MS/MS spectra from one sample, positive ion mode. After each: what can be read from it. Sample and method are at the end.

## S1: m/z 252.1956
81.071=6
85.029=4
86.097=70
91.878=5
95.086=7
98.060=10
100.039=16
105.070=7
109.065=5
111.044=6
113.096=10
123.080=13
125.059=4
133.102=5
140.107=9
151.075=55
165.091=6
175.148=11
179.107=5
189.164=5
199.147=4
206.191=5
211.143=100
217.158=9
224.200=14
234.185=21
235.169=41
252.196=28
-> The ion is C15H26NO2+. Retention time: 3034 s.
Peak formulas, by exact mass: 81.071 C6H9+; 85.029 C4H5O2+; 86.097 C5H12N+; 95.086 C7H11+; 98.060 C5H8NO+; 100.039 C4H6NO2+; 105.070 C8H9+; 109.065 C7H9O+; 111.044 C6H7O2+; 113.096 C7H13O+; 123.080 C8H11O+; 125.059 C7H9O2+; 133.102 C10H13+; 140.107 C8H14NO+; 151.075 C9H11O2+; 165.091 C10H13O2+ loss of C5H13N; 175.148 C13H19+ loss of C2H7NO2; 179.107 C11H15O2+ loss of C4H11N; 189.164 C14H21+ loss of CH5NO2; 199.147 C15H19+ loss of 2 H2O + NH3; 206.191 C14H24N+ loss of CH2O2; 217.158 C15H21O+ loss of H2O + NH3; 224.200 C14H26NO+ loss of CO; 234.185 C15H24NO+ loss of H2O; 235.169 C15H23O2+ loss of NH3; 252.196 C15H26NO2+ (precursor)

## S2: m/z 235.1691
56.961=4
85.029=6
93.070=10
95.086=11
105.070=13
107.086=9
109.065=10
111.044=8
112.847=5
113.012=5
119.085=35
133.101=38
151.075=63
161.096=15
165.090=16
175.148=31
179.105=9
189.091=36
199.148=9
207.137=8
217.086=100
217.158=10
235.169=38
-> The ion is C15H23O2+. Retention time: 3037 s.
Peak formulas, by exact mass: 85.029 C4H5O2+; 93.070 C7H9+; 95.086 C7H11+; 105.070 C8H9+; 107.086 C8H11+; 109.065 C7H9O+; 111.044 C6H7O2+; 119.085 C9H11+; 133.101 C10H13+; 151.075 C9H11O2+ loss of C6H12; 161.096 C11H13O+ loss of C4H10O; 165.090 C10H13O2+ loss of C5H10; 175.148 C13H19+ loss of C2H4O2; 179.105 C11H15O2+ loss of C4H8; 199.148 C15H19+ loss of 2 H2O; 207.137 C13H19O2+ loss of C2H4; 217.158 C15H21O+ loss of H2O; 235.169 C15H23O2+ (precursor)

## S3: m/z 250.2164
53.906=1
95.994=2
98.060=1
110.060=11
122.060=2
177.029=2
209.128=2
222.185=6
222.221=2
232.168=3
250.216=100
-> C16H28NO+; most likely C16H27NO as [M+H]+. No structure assigned. Retention time: 3048 s.
Peak formulas, by exact mass: 98.060 C5H8NO+; 110.060 C6H8NO+; 122.060 C7H8NO+; 222.185 C14H24NO+ loss of C2H4; 222.221 C15H28N+ loss of CO; 250.216 C16H28NO+ (precursor)

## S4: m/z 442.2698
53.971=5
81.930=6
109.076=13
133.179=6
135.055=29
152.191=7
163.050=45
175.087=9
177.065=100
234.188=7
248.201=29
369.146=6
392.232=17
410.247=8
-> C25H36N3O4+; most likely C25H35N3O4 as [M+H]+. No structure assigned. Retention time: 3053 s.
Peak formulas, by exact mass: 109.076 C6H9N2+; 135.055 C7H7N2O+; 163.050 C8H7N2O2+; 175.087 C10H11N2O+; 177.065 C9H9N2O2+; 248.201 C16H26NO+; 392.232 C24H30N3O2+ loss of CH6O2

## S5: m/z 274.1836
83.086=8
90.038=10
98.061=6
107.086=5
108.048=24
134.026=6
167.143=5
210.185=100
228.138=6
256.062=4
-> Ranked ion formulas (unconfirmed): C14H28NO2S+ (score 0.83, explains 87%). Top candidate: [M+H]+ of C14H27NO2S. If C14H28NO2S+: fragment formulas: 210.185 C13H24NO+, 167.143 C11H19O+, 134.026 C4H8NO2S+, 108.048 C3H10NOS+, 107.086 C8H11+, 98.061 C5H8NO+, 90.038 C3H8NS+, 83.086 C6H11+. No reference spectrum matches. Retention time: 3074 s.

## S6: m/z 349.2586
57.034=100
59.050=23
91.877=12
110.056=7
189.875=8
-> Best ion formula, uncertain: C18H37O6+. Retention time: 3103 s.
Peak formulas, by exact mass: 57.034 C3H5O+; 59.050 C3H7O+
Structure candidates for C18H36O6 [M+H]+, most likely first: 0.05 C=CCOC(C)COC(C)COC(C)COC(C)COC(C)CO; 0.04 C=CCOCC(C)OCC(C)OCC(C)OCC(C)OCC(C)O; 0.04 Lauryl glucoside, CCCCCCCCCCCCOC1OC(CO)C(O)C(O)C1O; 0.87 something else

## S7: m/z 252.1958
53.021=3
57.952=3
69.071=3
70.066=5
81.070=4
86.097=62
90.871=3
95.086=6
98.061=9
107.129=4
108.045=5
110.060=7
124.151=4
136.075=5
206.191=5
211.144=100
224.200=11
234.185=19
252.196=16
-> Best ion formula, uncertain: C15H26NO2+. Retention time: 3112 s.

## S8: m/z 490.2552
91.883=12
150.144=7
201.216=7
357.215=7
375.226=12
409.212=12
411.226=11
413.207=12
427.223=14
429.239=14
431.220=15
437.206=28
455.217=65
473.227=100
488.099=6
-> Best ion formula, uncertain: C25H36N3O7+. Retention time: 3132 s.
Peak formulas, by exact mass: 357.215 C21H29N2O3+; 375.226 C21H31N2O4+; 409.212 C24H29N2O4+ loss of CH7NO3; 411.226 C24H31N2O4+ loss of CH5NO3; 413.207 C23H29N2O5+ loss of C2H7NO2; 427.223 C24H31N2O5+ loss of CH5NO2; 429.239 C24H33N2O5+ loss of CH3NO2; 431.220 C23H31N2O6+ loss of C2H5NO; 437.206 C25H29N2O5+ loss of 2 H2O + NH3; 455.217 C25H31N2O6+ loss of H2O + NH3; 473.227 C25H33N2O7+ loss of NH3

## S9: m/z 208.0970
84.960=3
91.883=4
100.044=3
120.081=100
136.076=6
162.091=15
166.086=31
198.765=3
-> [M+H]+ of C11H13NO3; best candidate, uncertain: N-acetylphenylalanine, CC(=O)NC(Cc1ccccc1)C(=O)O. Class: Carboxylic acids and derivatives. Retention time: 3154 s.
Peak formulas, by exact mass: 120.081 C8H10N+ loss of C3H4O3; 136.076 C8H10NO+ loss of C3H4O2; 162.091 C10H12NO+ loss of CH2O2; 166.086 C9H12NO2+ loss of C2H2O
Structure candidates for C11H13NO3 [M+H]+, most likely first: 0.61 N-acetylphenylalanine, CC(=O)NC(Cc1ccccc1)C(=O)O; 0.39 something else

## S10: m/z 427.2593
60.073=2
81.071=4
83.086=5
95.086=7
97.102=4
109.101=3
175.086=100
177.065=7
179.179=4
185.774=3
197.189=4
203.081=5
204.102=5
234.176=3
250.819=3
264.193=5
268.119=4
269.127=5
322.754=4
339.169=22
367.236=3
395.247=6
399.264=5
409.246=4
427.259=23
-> Best ion formula, uncertain: C25H35N2O4+. This scan alone may not settle the call. Retention time: 3158 s.
Peak formulas, by exact mass: 81.071 C6H9+; 83.086 C6H11+; 95.086 C7H11+; 97.102 C7H13+; 175.086 C10H11N2O+; 177.065 C9H9N2O2+; 179.179 C13H23+; 197.189 C13H25O+; 203.081 C11H11N2O2+; 204.102 C12H14NO2+; 264.193 C16H26NO2+; 269.127 C16H17N2O2+; 339.169 C20H23N2O3+ loss of C5H12O; 399.264 C24H35N2O3+ loss of CO; 427.259 C25H35N2O4+ (precursor)
Structure candidates for C25H34N2O4 [M+H]+, most likely first: 0.26 CCCCCCCCCCCC1=C(O)C(=O)C=C(Nc2ccc(NC(C)=O)cc2)C1=O; 0.74 something else

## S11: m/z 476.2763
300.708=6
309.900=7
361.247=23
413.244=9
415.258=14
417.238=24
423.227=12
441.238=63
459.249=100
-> Best ion formula, uncertain: C25H38N3O6+. Retention time: 3168 s.
Peak formulas, by exact mass: 361.247 C21H33N2O3+; 413.244 C24H33N2O4+ loss of CH5NO2; 415.258 C24H35N2O4+ loss of CH3NO2; 417.238 C23H33N2O5+ loss of C2H5NO; 423.227 C25H31N2O4+ loss of 2 H2O + NH3; 441.238 C25H33N2O5+ loss of H2O + NH3; 459.249 C25H35N2O6+ loss of NH3

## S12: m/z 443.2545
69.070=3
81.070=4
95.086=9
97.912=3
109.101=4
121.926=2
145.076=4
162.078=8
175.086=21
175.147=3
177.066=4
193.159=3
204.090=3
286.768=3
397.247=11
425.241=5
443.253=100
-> Losses from the precursor: H2O to 425.241, CH2O2 to 397.247. Ranked ion formulas (unconfirmed): C25H35N2O5+ (score 0.88, explains 86%). Top candidate: [M+H]+ of C25H34N2O5. If C25H35N2O5+: main product ions: 425.241 C25H33N2O4+, 397.247 C24H33N2O3+, 193.159 C13H21O+, 177.066 C9H9N2O2+, 175.147 C13H19+, 175.086 C10H11N2O+, 145.076 C9H9N2+, 109.101 C8H13+, 95.086 C7H11+, 81.070 C6H9+, 69.070 C5H9+. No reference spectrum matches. Retention time: 3173 s.

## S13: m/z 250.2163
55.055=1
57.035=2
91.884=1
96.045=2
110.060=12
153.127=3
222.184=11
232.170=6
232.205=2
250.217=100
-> C16H28NO+; most likely C16H27NO as [M+H]+. No structure assigned. Retention time: 3195 s.
Peak formulas, by exact mass: 55.055 C4H7+; 57.035 C3H5O+; 96.045 C5H6NO+; 110.060 C6H8NO+; 153.127 C10H17O+ loss of C6H11N; 222.184 C14H24NO+ loss of C2H4; 232.205 C16H26N+ loss of H2O; 250.217 C16H28NO+ (precursor)

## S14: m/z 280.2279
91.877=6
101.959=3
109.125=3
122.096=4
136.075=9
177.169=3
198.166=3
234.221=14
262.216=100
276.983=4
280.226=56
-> C17H30NO2+; most likely C17H29NO2 as [M+H]+. No structure assigned. Retention time: 3227 s.
Peak formulas, by exact mass: 136.075 C8H10NO+; 234.221 C16H28N+ loss of CH2O2; 262.216 C17H28NO+ loss of H2O; 280.226 C17H30NO2+ (precursor)

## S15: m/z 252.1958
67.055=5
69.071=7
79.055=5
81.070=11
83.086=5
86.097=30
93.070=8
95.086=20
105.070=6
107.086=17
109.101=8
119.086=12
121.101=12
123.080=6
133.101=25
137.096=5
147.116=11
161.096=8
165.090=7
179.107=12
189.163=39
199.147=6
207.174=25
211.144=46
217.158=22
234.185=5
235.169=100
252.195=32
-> The ion is C15H26NO2+. This scan alone may not settle the call. Retention time: 3230 s.
Peak formulas, by exact mass: 67.055 C5H7+; 69.071 C5H9+; 79.055 C6H7+; 81.070 C6H9+; 83.086 C6H11+; 93.070 C7H9+; 95.086 C7H11+; 105.070 C8H9+; 107.086 C8H11+; 109.101 C8H13+; 119.086 C9H11+; 121.101 C9H13+; 123.080 C8H11O+; 133.101 C10H13+; 137.096 C9H13O+; 147.116 C11H15+; 165.090 C10H13O2+ loss of C5H13N; 179.107 C11H15O2+ loss of C4H11N; 189.163 C14H21+ loss of CH5NO2; 199.147 C15H19+ loss of 2 H2O + NH3; 207.174 C14H23O+ loss of CH3NO; 217.158 C15H21O+ loss of H2O + NH3; 234.185 C15H24NO+ loss of H2O; 235.169 C15H23O2+ loss of NH3; 252.195 C15H26NO2+ (precursor)

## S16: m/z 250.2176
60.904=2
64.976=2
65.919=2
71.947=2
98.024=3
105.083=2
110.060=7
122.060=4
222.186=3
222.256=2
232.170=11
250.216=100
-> Best ion formula, uncertain: C16H28NO+. This scan alone may not settle the call. Retention time: 3240 s.

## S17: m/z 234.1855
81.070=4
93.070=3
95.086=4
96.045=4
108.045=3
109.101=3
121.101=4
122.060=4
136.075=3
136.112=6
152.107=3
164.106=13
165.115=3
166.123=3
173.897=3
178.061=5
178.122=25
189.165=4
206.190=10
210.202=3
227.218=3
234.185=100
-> C15H24NO+; most likely C15H23NO as [M+H]+. No structure assigned. Retention time: 3241 s.
Peak formulas, by exact mass: 81.070 C6H9+; 93.070 C7H9+; 95.086 C7H11+; 96.045 C5H6NO+; 108.045 C6H6NO+; 109.101 C8H13+; 121.101 C9H13+; 122.060 C7H8NO+; 136.075 C8H10NO+ loss of C7H14; 136.112 C9H14N+ loss of C6H10O; 152.107 C9H14NO+ loss of C6H10; 164.106 C10H14NO+ loss of C5H10; 166.123 C10H16NO+ loss of C5H8; 178.122 C11H16NO+ loss of C4H8; 189.165 C14H21+ loss of CH3NO; 206.190 C14H24N+ loss of CO; 234.185 C15H24NO+ (precursor)

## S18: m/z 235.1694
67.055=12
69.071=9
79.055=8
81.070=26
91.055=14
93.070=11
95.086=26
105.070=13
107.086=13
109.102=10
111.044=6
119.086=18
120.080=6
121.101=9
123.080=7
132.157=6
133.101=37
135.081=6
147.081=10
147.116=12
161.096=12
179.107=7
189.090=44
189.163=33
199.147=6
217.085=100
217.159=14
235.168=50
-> The ion is C15H23O2+. Possibly formed in the source. Retention time: 3242 s.
Peak formulas, by exact mass: 67.055 C5H7+; 69.071 C5H9+; 79.055 C6H7+; 81.070 C6H9+; 91.055 C7H7+; 93.070 C7H9+; 95.086 C7H11+; 105.070 C8H9+; 107.086 C8H11+; 109.102 C8H13+; 111.044 C6H7O2+; 119.086 C9H11+; 121.101 C9H13+; 123.080 C8H11O+; 133.101 C10H13+; 135.081 C9H11O+; 147.081 C10H11O+ loss of C5H12O; 147.116 C11H15+ loss of C4H8O2; 161.096 C11H13O+ loss of C4H10O; 179.107 C11H15O2+ loss of C4H8; 189.163 C14H21+ loss of CH2O2; 199.147 C15H19+ loss of 2 H2O; 217.159 C15H21O+ loss of H2O; 235.168 C15H23O2+ (precursor)

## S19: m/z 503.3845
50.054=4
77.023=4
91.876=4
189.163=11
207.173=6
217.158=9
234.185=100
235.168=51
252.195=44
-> Ranked ion formulas (unconfirmed): C30H51N2O4+ (score 0.34, explains 89%). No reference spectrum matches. Retention time: 3245 s.

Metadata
Source: Streptomyces coelicolor
MS platform: Diones UltiMate 3000
Preparation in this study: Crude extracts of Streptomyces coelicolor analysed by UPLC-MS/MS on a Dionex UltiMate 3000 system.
Dataset: Streptomyces data August 2019
MassIVE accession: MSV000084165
